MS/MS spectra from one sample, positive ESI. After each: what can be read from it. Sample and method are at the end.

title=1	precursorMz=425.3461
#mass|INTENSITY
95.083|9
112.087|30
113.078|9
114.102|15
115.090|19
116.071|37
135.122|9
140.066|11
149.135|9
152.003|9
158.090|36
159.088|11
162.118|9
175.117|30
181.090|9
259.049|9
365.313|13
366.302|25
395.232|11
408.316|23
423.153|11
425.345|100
Ion C23H45N4O3+, likely [M+H]+ of C23H44N4O3; structure open. Observed at 6.3 min.

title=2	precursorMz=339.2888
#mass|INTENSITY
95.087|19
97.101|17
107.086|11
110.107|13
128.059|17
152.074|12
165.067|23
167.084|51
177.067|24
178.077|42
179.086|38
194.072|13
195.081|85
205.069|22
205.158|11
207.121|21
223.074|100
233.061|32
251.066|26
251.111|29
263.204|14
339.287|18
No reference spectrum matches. No confident formula. By mass alone: 107.086 C8H11+, 97.101 C7H13+, 95.087 C7H11+. Observed at 6.7 min.

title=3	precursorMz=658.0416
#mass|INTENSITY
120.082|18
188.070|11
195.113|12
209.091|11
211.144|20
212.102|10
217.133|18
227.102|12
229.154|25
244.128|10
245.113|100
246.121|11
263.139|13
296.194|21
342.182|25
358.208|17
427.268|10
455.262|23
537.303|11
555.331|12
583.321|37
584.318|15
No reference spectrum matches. No confident formula. Observed at 4.5 min.

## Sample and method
Source given for the study: environmental samples
Acquired on: maXis
Study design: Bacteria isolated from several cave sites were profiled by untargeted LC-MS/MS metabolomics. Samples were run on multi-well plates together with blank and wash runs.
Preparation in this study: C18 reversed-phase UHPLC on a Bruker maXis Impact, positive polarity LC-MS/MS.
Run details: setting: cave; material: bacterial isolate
Dataset: Cave Bacteria Metabolic Profiling
Keywords: Cave Bacteria
Accession: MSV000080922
